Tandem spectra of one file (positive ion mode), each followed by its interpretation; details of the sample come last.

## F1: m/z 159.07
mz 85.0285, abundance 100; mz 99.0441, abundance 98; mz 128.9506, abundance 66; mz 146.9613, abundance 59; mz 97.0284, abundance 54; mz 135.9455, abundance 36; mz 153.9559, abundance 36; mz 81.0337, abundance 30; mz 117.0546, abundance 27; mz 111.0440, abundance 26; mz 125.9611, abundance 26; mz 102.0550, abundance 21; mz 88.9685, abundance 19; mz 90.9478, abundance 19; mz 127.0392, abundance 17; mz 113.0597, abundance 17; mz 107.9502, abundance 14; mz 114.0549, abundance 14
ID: Reads as inorganic or metal-containing ion. A better scan would help confirm this. Retention 0.9 min.

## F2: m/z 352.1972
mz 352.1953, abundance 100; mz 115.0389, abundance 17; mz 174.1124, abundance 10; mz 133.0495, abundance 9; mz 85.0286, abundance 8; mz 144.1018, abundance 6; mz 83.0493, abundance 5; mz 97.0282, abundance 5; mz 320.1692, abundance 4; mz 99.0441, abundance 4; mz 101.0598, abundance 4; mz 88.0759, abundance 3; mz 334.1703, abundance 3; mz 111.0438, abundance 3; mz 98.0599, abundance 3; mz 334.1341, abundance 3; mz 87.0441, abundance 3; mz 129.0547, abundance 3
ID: Low-mass fragments fit 174.1124 C8H16NO3+, 144.1018 C7H14NO2+, 133.0495 C5H9O4+, 129.0547 C6H9O3+, 115.0389 C5H7O3+, 111.0438 C6H7O2+, 101.0598 C5H9O2+, 99.0441 C5H7O2+, 98.0599 C5H8NO+, 97.0282 C5H5O2+, 88.0759 C4H10NO+, 87.0441 C4H7O2+, 85.0286 C4H5O2+, 83.0493 C5H7O+. Retention 0.9 min.

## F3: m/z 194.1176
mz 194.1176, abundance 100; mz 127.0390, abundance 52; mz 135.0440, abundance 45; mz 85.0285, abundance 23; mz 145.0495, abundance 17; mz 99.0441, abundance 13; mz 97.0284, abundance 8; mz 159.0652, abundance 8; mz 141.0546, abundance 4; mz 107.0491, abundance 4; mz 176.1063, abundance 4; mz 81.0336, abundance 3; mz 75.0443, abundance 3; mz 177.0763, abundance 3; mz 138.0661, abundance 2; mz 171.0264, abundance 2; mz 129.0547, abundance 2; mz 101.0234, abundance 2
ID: Low-mass fragments fit 107.0491 C7H7O+, 99.0441 C5H7O2+, 97.0284 C5H5O2+, 85.0285 C4H5O2+, 81.0336 C5H5O+, 75.0443 C3H7O2+. Retention 1.0 min.

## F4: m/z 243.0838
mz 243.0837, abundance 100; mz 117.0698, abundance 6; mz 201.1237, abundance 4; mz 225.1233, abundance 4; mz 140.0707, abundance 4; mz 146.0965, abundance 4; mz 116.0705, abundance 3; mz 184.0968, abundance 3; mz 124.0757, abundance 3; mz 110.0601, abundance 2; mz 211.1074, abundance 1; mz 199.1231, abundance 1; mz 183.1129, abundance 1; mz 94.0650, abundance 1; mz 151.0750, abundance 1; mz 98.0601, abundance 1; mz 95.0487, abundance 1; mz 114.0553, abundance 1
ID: Low-mass fragments fit 140.0707 C7H10NO2+, 124.0757 C7H10NO+, 117.0698 C9H9+, 114.0553 C5H8NO2+, 110.0601 C6H8NO+, 98.0601 C5H8NO+, 94.0650 C6H8N+. Retention 1.1 min.

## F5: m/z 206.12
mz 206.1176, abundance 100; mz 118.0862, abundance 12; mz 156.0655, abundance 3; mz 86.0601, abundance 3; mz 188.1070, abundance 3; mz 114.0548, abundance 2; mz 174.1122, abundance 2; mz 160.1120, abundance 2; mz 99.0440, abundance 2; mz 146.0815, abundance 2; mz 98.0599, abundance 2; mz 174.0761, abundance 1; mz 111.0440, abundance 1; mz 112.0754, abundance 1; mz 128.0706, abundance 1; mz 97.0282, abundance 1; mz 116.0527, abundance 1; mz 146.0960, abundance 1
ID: Low-mass fragments fit 118.0862 C5H12NO2+, 86.0601 C4H8NO+. Retention 1.1 min.

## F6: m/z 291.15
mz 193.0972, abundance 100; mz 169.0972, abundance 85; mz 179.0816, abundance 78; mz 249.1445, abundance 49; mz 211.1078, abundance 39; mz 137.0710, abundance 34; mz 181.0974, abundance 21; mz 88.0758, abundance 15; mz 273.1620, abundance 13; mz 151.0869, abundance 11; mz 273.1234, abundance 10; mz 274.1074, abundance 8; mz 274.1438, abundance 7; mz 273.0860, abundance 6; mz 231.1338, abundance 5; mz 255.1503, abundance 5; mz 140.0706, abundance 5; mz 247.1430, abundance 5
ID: Low-mass fragments fit 169.0972 C8H13N2O2+, 140.0706 C7H10NO2+, 88.0758 C4H10NO+. Retention 1.2 min.

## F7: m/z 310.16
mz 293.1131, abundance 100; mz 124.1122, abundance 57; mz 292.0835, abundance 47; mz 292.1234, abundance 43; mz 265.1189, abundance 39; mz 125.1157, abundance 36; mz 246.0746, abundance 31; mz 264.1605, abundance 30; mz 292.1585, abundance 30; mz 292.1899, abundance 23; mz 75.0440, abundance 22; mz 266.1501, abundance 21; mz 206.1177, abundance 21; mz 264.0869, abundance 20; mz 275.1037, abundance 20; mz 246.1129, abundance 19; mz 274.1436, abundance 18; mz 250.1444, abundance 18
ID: Low-mass fragments fit 124.1122 C8H14N+, 75.0440 C3H7O2+. Retention 1.2 min.

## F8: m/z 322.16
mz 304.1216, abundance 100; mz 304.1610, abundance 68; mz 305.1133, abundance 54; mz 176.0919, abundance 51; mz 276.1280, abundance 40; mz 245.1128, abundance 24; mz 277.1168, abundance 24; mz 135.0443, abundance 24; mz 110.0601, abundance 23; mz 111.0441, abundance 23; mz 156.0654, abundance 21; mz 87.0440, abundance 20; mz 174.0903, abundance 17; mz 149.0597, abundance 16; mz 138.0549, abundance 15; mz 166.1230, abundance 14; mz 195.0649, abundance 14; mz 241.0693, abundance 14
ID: Low-mass fragments fit 166.1230 C10H16NO+, 156.0654 C7H10NO3+, 138.0549 C7H8NO2+, 111.0441 C6H7O2+, 110.0601 C6H8NO+, 87.0440 C4H7O2+. Retention 1.2 min.

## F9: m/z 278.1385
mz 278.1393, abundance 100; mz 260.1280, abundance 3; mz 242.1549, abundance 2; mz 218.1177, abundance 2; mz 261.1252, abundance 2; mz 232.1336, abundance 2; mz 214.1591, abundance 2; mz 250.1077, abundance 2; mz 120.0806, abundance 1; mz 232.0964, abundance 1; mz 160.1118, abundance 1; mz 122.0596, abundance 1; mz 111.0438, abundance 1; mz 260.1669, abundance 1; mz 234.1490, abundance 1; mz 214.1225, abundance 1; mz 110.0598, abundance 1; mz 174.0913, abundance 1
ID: Low-mass fragments fit 160.1118 C11H14N+, 122.0596 C7H8NO+, 120.0806 C8H10N+, 111.0438 C6H7O2+, 110.0598 C6H8NO+. Retention 1.2 min.

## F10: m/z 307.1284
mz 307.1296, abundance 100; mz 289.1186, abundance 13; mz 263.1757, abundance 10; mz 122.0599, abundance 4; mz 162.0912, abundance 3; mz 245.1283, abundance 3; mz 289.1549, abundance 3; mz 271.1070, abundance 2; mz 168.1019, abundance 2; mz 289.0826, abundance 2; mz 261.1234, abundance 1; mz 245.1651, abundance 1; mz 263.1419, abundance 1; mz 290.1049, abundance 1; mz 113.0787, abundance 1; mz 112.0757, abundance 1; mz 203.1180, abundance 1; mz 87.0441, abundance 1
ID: Low-mass fragments fit 122.0599 C7H8NO+, 112.0757 C6H10NO+, 87.0441 C4H7O2+. Retention 1.3 min.

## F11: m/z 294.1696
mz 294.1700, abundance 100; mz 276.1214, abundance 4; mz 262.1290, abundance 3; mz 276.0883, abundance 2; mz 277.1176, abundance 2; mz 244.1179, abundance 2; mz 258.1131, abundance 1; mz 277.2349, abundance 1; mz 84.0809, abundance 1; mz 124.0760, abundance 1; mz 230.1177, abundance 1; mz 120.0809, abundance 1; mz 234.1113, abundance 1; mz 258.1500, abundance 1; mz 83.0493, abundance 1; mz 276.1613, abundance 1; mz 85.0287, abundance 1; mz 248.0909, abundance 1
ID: Low-mass fragments fit 124.0760 C7H10NO+, 120.0809 C8H10N+, 85.0287 C4H5O2+, 84.0809 C5H10N+, 83.0493 C5H7O+. Retention 1.3 min.

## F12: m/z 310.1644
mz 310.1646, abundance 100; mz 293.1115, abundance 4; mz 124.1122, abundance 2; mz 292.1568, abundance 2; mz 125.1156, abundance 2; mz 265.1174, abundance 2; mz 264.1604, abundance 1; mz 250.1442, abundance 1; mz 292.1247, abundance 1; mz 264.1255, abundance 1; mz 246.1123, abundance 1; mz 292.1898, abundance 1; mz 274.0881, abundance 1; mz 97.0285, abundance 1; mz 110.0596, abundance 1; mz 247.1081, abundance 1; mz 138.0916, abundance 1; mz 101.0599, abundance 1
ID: Low-mass fragments fit 138.0916 C8H12NO+, 124.1122 C8H14N+, 110.0596 C6H8NO+, 101.0599 C5H9O2+, 97.0285 C5H5O2+. Retention 1.3 min.

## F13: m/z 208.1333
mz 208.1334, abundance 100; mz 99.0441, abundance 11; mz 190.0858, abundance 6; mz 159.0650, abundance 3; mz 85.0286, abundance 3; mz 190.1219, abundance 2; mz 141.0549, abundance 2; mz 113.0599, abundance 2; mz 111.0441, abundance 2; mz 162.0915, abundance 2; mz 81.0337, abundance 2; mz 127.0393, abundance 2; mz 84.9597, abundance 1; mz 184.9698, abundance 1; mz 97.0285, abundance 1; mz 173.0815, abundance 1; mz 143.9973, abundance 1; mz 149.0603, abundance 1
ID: Low-mass fragments fit 113.0599 C6H9O2+, 111.0441 C6H7O2+, 99.0441 C5H7O2+, 97.0285 C5H5O2+, 85.0286 C4H5O2+, 81.0337 C5H5O+. Retention 1.4 min.

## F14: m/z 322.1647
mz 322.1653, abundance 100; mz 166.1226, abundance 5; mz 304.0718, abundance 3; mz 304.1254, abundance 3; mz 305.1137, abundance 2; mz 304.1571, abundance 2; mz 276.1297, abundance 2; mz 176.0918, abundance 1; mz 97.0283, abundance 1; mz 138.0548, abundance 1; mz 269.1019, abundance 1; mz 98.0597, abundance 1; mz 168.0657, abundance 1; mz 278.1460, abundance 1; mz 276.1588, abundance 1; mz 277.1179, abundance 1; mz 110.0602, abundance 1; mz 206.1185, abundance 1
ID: Low-mass fragments fit 168.0657 C8H10NO3+, 166.1226 C10H16NO+, 138.0548 C7H8NO2+, 110.0602 C6H8NO+, 98.0597 C5H8NO+, 97.0283 C5H5O2+. Retention 1.5 min.

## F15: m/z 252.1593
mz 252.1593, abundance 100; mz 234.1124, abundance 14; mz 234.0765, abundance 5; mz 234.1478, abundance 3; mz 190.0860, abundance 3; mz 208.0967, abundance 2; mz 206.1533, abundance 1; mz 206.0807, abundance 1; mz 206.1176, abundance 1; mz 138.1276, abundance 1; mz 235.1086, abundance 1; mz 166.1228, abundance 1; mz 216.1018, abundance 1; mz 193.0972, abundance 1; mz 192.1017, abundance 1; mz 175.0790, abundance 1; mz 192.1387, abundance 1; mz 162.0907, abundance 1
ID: Low-mass fragments fit 166.1228 C10H16NO+, 138.1276 C9H16N+. Retention 1.5 min.

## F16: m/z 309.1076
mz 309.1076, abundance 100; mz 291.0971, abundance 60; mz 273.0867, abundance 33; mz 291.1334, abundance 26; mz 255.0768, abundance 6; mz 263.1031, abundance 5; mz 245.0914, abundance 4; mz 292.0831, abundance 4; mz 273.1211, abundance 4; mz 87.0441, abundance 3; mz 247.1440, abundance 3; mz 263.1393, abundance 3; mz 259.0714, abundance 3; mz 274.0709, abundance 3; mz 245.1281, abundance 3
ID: Low-mass fragments fit 87.0441 C4H7O2+. Retention 1.5 min.

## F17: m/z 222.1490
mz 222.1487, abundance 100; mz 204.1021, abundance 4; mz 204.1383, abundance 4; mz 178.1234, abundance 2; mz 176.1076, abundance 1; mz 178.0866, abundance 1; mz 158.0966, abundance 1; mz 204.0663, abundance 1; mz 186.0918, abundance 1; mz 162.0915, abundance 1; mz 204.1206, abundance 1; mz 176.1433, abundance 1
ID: No confident match or formula. Retention 1.6 min.

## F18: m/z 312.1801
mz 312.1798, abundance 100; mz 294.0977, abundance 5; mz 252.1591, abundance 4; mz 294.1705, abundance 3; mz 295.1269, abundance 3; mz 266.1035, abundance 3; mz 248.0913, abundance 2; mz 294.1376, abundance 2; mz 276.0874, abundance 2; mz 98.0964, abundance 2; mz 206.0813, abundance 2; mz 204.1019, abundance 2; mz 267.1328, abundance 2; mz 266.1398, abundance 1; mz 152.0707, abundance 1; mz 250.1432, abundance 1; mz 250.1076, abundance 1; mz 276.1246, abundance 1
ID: Low-mass fragments fit 152.0707 C8H10NO2+, 98.0964 C6H12N+. Retention 1.6 min.

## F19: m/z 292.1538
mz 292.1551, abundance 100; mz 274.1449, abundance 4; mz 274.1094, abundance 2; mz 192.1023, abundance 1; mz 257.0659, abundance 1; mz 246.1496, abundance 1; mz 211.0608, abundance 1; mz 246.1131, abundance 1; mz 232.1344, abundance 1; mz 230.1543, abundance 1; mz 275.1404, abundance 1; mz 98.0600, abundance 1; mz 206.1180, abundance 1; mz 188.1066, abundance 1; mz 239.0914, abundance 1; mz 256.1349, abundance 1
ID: Low-mass fragments fit 98.0600 C5H8NO+. Retention 1.6 min.

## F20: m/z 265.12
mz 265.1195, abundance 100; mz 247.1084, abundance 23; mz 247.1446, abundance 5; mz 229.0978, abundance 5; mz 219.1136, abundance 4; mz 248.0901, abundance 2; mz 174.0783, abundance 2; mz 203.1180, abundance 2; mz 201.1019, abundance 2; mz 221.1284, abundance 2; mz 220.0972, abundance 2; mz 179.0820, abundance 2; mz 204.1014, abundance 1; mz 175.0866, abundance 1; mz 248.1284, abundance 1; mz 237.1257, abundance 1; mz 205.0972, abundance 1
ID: No confident match or formula. Retention 1.9 min.

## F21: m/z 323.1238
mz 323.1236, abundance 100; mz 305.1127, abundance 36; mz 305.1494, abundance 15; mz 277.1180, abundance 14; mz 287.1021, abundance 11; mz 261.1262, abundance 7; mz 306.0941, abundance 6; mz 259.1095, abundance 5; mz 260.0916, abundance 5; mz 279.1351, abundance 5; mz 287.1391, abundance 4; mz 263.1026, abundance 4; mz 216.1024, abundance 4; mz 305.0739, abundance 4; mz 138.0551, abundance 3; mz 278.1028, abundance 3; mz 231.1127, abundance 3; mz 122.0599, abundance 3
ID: Low-mass fragments fit 138.0551 C7H8NO2+, 122.0599 C7H8NO+. Retention 1.9 min.

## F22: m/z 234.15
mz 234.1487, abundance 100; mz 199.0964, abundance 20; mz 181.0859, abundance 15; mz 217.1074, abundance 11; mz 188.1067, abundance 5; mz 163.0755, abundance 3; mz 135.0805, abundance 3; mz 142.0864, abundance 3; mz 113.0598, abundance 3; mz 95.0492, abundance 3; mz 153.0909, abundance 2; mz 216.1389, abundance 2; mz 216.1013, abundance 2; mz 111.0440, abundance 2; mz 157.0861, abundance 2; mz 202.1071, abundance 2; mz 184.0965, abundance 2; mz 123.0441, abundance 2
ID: Low-mass fragments fit 142.0864 C7H12NO2+, 135.0805 C9H11O+, 123.0441 C7H7O2+, 113.0598 C6H9O2+, 111.0440 C6H7O2+, 95.0492 C6H7O+. Retention 1.9 min.

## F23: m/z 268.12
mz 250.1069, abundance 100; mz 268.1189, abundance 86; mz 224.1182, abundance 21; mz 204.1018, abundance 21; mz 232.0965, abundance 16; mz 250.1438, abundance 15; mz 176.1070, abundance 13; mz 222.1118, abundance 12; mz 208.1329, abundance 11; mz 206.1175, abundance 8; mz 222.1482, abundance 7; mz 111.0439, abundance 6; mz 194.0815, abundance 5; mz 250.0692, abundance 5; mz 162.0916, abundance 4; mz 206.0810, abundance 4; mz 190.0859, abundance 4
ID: Reads as calcium adduct ion (CaC10H23NO3Na+). Retention 1.9 min.

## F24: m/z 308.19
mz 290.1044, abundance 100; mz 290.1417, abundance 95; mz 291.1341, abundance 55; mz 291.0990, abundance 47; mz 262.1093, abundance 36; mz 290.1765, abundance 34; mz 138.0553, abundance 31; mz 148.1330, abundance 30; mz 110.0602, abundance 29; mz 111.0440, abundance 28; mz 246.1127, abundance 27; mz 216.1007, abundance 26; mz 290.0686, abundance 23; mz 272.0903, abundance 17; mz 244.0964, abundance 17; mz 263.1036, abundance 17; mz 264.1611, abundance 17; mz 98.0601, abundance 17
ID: Low-mass fragments fit 148.1330 C7H18NO2+, 98.0601 C5H8NO+. Retention 2.0 min.

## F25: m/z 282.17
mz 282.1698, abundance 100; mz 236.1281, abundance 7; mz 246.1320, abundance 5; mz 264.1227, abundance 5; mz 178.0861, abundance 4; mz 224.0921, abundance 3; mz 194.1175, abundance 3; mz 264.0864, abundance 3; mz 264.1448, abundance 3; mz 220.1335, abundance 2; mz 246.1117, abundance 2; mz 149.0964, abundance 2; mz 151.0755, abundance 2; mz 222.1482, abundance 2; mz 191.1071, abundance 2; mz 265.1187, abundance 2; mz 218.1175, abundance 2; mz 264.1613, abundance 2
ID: Low-mass fragments fit 151.0755 C9H11O2+, 149.0964 C10H13O+. Retention 2.0 min.

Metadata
Source given for the study: environmental samples
Instrument: Q Exactive
Run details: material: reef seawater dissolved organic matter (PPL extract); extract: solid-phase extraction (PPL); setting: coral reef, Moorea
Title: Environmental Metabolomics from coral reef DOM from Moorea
